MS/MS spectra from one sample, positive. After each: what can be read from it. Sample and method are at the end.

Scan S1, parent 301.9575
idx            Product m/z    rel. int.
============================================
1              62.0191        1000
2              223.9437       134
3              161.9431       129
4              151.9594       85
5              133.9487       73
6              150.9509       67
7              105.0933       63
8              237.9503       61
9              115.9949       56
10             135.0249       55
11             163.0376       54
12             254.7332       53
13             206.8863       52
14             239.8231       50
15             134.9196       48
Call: Likely inorganic or metal-containing ion. This scan alone may not settle the call. Confidence 0.78. Retention 181 s.

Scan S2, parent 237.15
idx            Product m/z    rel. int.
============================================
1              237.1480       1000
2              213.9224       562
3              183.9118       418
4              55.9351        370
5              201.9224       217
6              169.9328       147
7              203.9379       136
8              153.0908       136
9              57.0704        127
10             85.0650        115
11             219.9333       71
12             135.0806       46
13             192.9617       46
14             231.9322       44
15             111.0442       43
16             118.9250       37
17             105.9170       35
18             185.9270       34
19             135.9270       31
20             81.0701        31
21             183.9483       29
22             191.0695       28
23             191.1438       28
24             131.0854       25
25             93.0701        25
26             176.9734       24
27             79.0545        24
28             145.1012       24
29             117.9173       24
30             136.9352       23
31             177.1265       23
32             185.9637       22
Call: Low-mass fragments fit 135.0806 C9H11O+, 111.0442 C6H7O2+, 85.0650 C5H9O+, 81.0701 C6H9+, 57.0704 C4H9+. Formula: undetermined. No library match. Retention 182 s.

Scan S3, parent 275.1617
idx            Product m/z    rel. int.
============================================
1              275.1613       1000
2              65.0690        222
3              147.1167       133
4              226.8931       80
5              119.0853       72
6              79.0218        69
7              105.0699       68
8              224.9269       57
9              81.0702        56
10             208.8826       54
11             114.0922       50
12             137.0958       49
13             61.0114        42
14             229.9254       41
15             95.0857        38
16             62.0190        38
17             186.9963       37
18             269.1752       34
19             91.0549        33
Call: Low-mass fragments fit 147.1167 C11H15+, 119.0853 C9H11+, 105.0699 C8H9+, 95.0857 C7H11+, 91.0549 C7H7+, 81.0702 C6H9+. Formula: undetermined. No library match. Retention 183 s.

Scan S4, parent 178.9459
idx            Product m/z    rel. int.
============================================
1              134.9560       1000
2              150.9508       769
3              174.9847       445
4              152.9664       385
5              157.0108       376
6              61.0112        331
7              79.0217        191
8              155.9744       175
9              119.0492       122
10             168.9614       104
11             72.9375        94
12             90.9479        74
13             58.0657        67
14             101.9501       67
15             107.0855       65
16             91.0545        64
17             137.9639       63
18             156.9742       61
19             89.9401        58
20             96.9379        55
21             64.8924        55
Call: Likely inorganic or metal-containing ion. Confidence 0.80. Retention 184 s.

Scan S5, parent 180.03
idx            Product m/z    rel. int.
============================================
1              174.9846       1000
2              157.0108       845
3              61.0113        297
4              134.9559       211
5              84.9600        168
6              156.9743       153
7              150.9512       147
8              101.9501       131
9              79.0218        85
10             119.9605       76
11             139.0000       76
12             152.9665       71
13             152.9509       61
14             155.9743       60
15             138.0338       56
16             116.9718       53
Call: Likely inorganic or metal-containing ion. Confidence 0.80. Retention 184 s.

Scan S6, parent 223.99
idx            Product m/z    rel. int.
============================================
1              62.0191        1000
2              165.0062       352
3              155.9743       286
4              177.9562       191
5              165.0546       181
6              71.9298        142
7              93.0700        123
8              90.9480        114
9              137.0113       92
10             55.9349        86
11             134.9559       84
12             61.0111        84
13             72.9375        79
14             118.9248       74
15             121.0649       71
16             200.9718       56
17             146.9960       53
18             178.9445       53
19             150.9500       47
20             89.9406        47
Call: Likely inorganic or metal-containing ion. This scan alone may not settle the call. Confidence 0.78. Retention 185 s.

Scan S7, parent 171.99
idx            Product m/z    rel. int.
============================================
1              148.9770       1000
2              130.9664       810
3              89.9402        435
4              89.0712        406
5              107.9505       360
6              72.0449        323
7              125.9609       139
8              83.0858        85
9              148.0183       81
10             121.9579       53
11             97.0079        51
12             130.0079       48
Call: Likely inorganic or metal-containing ion. Confidence 0.80. Retention 186 s.

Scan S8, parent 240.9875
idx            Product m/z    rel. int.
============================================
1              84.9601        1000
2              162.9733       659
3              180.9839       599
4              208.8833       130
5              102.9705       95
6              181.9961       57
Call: Likely inorganic or metal-containing ion. Confidence 0.80. Retention 187 s.

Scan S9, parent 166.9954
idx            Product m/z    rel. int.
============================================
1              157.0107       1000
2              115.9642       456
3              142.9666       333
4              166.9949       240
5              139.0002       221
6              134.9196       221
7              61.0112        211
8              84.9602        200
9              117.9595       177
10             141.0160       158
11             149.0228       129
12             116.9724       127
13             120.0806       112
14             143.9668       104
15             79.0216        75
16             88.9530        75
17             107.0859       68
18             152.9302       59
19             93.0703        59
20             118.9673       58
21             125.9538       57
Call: Formula: undetermined. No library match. Retention 187 s.

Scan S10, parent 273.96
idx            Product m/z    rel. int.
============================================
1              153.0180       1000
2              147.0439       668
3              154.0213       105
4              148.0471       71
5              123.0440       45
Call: Likely inorganic or metal-containing ion. This scan alone may not settle the call. Confidence 0.78. Retention 188 s.

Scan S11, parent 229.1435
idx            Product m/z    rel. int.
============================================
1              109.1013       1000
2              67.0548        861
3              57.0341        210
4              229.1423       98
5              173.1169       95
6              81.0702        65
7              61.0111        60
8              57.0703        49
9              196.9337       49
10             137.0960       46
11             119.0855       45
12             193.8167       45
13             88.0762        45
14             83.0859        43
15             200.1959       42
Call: Low-mass fragments fit 109.1013 C8H13+, 81.0702 C6H9+, 67.0548 C5H7+. Formula: undetermined. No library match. Retention 189 s.

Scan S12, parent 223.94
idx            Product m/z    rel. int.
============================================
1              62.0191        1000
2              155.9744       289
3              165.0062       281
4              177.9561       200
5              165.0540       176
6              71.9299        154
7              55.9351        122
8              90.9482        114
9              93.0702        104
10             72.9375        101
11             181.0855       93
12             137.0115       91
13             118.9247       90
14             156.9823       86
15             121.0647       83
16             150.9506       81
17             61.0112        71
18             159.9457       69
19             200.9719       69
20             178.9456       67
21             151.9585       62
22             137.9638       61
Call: Formula: undetermined. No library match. Retention 191 s.

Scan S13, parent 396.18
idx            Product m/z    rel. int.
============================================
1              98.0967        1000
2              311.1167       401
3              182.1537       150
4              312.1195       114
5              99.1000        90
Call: Low-mass fragments fit 98.0967 C6H12N+. Formula: undetermined. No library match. Retention 191 s.

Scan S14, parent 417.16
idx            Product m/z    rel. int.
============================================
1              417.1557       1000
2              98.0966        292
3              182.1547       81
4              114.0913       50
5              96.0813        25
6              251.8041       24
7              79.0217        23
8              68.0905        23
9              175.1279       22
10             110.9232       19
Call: Low-mass fragments fit 114.0913 C6H12NO+, 98.0966 C6H12N+, 96.0813 C6H10N+. Formula: undetermined. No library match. Retention 191 s.

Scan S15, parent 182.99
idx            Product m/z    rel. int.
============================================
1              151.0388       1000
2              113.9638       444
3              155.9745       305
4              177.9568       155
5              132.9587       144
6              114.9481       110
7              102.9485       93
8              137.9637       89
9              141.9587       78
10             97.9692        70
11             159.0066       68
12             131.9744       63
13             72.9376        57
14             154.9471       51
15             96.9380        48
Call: Likely inorganic or metal-containing ion. Confidence 0.80. Retention 191 s.

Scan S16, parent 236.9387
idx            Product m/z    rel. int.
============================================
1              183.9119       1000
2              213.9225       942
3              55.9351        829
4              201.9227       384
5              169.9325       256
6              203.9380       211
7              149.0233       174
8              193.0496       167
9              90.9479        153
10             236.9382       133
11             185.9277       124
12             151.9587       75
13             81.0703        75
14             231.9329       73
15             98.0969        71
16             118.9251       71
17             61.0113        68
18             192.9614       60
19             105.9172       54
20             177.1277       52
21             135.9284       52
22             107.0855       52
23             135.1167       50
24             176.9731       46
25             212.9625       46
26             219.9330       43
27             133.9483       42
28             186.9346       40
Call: Likely inorganic or metal-containing ion. Confidence 0.80. Retention 192 s.

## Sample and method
Species: Euphorbiaceae
Acquired on: Q-Exactive Plus
Preparation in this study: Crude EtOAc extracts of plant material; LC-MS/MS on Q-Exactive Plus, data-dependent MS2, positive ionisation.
Material: plant crude extract
Extract: ethyl acetate
Method: Q-Exactive Plus, ddMS2, positive mode
Setting: New Caledonia
Project: New Caledonian Euphorbiaceae part2
MassIVE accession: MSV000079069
